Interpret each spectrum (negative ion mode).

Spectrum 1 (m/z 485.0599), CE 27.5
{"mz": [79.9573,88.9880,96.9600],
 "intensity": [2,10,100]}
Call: Reads as inorganic or metal-containing ion. Estimated probability 0.65.

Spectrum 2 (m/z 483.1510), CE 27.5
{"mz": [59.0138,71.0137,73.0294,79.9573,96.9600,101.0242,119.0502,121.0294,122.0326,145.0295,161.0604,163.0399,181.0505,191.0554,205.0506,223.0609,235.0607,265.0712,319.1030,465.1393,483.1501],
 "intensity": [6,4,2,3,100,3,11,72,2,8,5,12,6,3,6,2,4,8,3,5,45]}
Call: Likely formula C22H28O12 ([M-H]-, ion C22H27O12-).

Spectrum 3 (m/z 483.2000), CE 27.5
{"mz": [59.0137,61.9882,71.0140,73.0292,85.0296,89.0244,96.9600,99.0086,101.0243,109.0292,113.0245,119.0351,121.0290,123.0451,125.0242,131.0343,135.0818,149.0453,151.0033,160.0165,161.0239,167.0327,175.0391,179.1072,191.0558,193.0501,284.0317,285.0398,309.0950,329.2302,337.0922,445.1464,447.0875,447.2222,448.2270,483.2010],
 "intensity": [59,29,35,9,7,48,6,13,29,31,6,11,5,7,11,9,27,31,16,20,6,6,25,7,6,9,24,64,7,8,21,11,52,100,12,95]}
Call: By mass alone: 135.0818 C9H11O-, 113.0245 C5H5O3-, 101.0243 C4H5O3-, 99.0086 C4H3O3-, 89.0244 C3H5O3-, 85.0296 C4H5O2-, 73.0292 C3H5O2-, 71.0140 C3H3O2-, 59.0137 C2H3O2-. Often a marker: 89.0244 (lactate); isomers are possible. No confident formula. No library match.

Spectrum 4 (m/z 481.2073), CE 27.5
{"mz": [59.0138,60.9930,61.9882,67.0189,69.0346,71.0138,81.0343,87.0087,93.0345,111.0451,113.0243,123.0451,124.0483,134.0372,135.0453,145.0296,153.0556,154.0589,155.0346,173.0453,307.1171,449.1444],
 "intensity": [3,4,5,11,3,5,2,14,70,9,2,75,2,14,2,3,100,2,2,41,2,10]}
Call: Formula candidates: C24H33O10-, score 0.86. If right, neutral C24H34O10, [M-H]-. If C24H33O10-: fragments: 173.0453 C7H9O5-, 153.0556 C8H9O3-, 123.0451 C7H7O2-, 111.0451 C6H7O2-, 93.0345 C6H5O-, 87.0087 C3H3O3-, 71.0138 C3H3O2-, 67.0189 C4H3O-. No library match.

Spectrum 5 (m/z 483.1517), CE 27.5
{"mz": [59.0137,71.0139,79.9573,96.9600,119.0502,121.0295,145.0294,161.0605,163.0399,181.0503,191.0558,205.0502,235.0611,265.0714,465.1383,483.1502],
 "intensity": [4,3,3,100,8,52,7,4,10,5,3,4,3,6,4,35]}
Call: Likely formula C22H28O12 ([M-H]-, ion C22H27O12-). Much of the strong signal is not assigned to this ion.

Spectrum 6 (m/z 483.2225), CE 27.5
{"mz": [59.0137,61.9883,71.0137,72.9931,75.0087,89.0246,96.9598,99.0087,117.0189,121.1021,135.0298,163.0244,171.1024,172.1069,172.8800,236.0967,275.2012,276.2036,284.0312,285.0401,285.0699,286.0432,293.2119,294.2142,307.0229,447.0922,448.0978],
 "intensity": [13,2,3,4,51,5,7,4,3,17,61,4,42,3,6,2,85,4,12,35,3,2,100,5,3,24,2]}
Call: By mass alone: 121.1021 C9H13-, 75.0087 C2H3O3-, 59.0137 C2H3O2-. No confident formula. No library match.

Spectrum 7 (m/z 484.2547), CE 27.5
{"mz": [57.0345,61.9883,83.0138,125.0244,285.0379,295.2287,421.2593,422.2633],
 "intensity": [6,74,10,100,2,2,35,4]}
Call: By mass alone: 83.0138 C4H3O2-, 57.0345 C3H5O-. No confident formula. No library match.

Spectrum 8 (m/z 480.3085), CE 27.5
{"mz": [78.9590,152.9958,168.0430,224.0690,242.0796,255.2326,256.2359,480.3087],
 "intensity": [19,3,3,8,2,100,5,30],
 "assignment": ["O3P-","","","C7H15NO5P-","","C16H31O2-","","C23H47NO7P- (precursor)"]}
Call: Likely formula C23H48NO7P ([M-H]-, ion C23H47NO7P-). Class: Glycerophospholipids. Estimated probability 0.99.
Structure candidates for C23H48NO7P [M-H]-, most likely first: CCCCCCCCCCCCCCCC(=O)OCC(O)COP(=O)(O)OCCN(C)C: 0.30; something else: 0.70

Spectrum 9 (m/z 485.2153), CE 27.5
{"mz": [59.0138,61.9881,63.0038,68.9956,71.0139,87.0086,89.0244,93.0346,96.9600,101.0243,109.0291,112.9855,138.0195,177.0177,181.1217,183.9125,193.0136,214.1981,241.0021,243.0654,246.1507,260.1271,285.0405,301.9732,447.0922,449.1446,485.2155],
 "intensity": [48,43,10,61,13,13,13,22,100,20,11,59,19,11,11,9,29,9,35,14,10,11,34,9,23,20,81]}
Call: By mass alone: 101.0243 C4H5O3-, 89.0244 C3H5O3-, 87.0086 C3H3O3-, 71.0139 C3H3O2-, 59.0138 C2H3O2-. No confident formula. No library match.

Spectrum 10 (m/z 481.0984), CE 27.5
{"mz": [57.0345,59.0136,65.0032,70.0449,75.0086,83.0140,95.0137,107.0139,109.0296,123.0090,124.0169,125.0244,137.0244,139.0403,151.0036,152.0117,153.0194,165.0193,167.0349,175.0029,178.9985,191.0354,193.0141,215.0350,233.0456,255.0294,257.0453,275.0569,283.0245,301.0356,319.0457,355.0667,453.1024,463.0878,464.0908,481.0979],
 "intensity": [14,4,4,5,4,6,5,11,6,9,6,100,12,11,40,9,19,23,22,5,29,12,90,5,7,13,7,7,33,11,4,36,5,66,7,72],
 "assignment": ["C3H5O-","","C4HO-","","C2H3O3-","C4H3O2-","C5H3O2-","","C6H5O2-","","","C6H5O3-","C7H5O3-","C7H7O3-","","","C7H5O4-","C8H5O4-","C8H7O4-","","","C10H7O4-","C9H5O5-","C12H7O4-","C12H9O5-","","C14H9O5-","C14H11O6-","","C15H9O7- (C6H12O6 lost)","C15H11O8- (C6H10O5 lost)","C15H15O10- (C6H6O3 lost)","","C21H19O12- (H2O lost)","","C21H21O13- (precursor)"]}
Call: [M-H]- of C21H22O13; a weak lead is O=C1c2c(O)cc(O)cc2OC(c2cc(O)c(OC3OC(CO)C(O)C(O)C3O)c(O)c2)C1O or something close to it. Class: Flavonoids. Estimated probability 0.52.

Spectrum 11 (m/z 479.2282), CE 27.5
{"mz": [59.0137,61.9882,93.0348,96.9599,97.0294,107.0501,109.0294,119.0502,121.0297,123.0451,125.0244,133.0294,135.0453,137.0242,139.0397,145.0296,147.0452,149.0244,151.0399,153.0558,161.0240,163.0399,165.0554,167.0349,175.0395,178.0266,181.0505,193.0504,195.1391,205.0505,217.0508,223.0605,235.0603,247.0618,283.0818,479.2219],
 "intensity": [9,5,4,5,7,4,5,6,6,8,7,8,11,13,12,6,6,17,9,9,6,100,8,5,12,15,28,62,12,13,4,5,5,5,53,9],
 "assignment": ["C2H3O2- acetate or sugar cross-ring ion","","C6H5O-","","C5H5O2-","","C6H5O2-","C8H7O-","C7H5O2-","C7H7O2-","C6H5O3-","C8H5O2-","C8H7O2-","C7H5O3- from *c1c(O)cc(O)cc1CO","C7H7O3- from *c1c(O)cc(O)cc1CO","C9H5O2-","C9H7O2-","C8H5O3-","C8H7O3-","C8H9O3-","C9H5O3-","C9H7O3-","C9H9O3-","C8H7O4-","C10H7O3-","C9H6O4-•","C9H9O4-","C10H9O4-","C12H19O2- from *OC(=O)C=CC(C)CC=CC(C)CC","C11H9O4-","C12H9O4-","","","C13H11O5-","C13H15O7- from *C1C(O)C(CO)OC(c2c(O)cc(O)cc2CO)C1O",""]}
Call: [M-H]- of C25H36O9, probably CCC(C)C=CCC(C)C=CC(=O)OC1C(O)C(CO)OC(c2c(O)cc(O)cc2CO)C1O. Estimated probability 0.71.
Structure candidates for C25H36O9 [M-H]-, most likely first: CCC(C)C=CCC(C)C=CC(=O)OC1C(O)C(CO)OC(c2c(O)cc(O)cc2CO)C1O: 0.71; something else: 0.29

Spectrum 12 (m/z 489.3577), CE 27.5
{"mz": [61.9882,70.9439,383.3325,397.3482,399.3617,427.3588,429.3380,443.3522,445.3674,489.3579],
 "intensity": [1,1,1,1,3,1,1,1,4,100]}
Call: Composition C30H49O5-; not identified further.

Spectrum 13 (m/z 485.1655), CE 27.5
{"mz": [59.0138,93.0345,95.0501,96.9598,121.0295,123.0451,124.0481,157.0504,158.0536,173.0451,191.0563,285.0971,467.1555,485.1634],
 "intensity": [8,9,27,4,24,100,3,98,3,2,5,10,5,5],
 "assignment": ["C2H3O2-","C6H5O-","C6H7O-","","C7H5O2-","C7H7O2-","","C7H9O4-","","","C7H11O6-","","C22H27O11- (H2O lost)","C22H29O12- (precursor)"]}
Call: Ion formula probably C22H29O12-. Estimated probability 0.84.

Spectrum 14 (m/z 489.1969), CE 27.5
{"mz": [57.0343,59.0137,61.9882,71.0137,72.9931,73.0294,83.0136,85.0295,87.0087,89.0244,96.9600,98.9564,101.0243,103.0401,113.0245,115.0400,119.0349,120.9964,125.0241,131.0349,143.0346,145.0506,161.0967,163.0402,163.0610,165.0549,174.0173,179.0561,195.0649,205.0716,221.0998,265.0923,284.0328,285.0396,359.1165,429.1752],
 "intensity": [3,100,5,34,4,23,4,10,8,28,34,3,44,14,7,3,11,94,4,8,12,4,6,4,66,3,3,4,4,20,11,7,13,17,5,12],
 "assignment": ["","C2H3O2-","","C3H3O2-","","C3H5O2-","","C4H5O2-","C3H3O3-","C3H5O3-","","","C4H5O3-","C4H7O3-","C5H5O3-","","C4H7O4-","","C6H5O3-","C5H7O4-","C6H7O4-","C6H9O4-","C11H13O-","","C6H11O5-","","","C6H11O6-","","C8H13O6-","","C10H17O8-","","","",""]}
Call: [M+CH3COO]- of C20H30O10; a weak lead is 2-Phenylethyl D-rutinoside, CC1OC(OCC2OC(OCCc3ccccc3)C(O)C(O)C2O)C(O)C(O)C1O or something close to it. Estimated probability 0.63.
Structure candidates for C20H30O10 [M+CH3COO]-, most likely first: 2-Phenylethyl D-rutinoside, CC1OC(OCC2OC(OCCc3ccccc3)C(O)C(O)C2O)C(O)C(O)C1O: 0.63; something else: 0.37

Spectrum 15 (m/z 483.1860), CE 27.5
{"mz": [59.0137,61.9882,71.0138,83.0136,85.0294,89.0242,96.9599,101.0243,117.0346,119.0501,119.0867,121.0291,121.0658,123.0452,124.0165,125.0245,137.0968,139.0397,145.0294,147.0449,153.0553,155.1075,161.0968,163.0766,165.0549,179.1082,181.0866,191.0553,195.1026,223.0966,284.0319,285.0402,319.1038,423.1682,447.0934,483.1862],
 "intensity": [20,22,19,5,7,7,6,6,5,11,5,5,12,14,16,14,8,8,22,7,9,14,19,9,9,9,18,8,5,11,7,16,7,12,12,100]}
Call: By mass alone: 125.0245 C6H5O3-, 119.0867 C9H11-, 101.0243 C4H5O3-, 89.0242 C3H5O3-, 85.0294 C4H5O2-, 83.0136 C4H3O2-, 71.0138 C3H3O2-, 59.0137 C2H3O2-. Often a marker: 89.0242 (lactate); isomers are possible. No confident formula. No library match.

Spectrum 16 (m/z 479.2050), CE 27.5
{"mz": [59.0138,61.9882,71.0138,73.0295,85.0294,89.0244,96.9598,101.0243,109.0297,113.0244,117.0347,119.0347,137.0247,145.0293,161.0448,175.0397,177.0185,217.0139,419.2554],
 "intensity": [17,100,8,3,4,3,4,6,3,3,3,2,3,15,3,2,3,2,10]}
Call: By mass alone: 101.0243 C4H5O3-, 71.0138 C3H3O2-, 59.0138 C2H3O2-. No confident formula. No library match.

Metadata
Study organism: Salix chienii
Acquired on: Q Exactive
Title: Reference metabolome of Salix chienii, several tissues, redundant spectra removed
